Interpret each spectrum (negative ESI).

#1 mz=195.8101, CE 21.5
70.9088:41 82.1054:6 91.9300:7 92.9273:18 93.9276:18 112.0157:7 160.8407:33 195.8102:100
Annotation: Reads as inorganic or metal-containing ion. It comes off at 0.4 min.

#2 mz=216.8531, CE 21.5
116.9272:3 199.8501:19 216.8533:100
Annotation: Reads as inorganic or metal-containing ion. A better scan would help confirm this. It comes off at 0.4 min.

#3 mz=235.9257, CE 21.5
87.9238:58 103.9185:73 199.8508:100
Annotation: Reads as inorganic or metal-containing ion. A better scan would help confirm this. It comes off at 0.4 min.

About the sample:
Species: Solanum lycopersicum
Instrument: Thermo Q Exactive Plus Orbitrap
Method: C30 reversed phase, negative mode
Treatment: hypoxia (48 h waterlogging)
Strain: Moneymaker
Extract: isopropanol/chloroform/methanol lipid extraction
Material: roots
Sample: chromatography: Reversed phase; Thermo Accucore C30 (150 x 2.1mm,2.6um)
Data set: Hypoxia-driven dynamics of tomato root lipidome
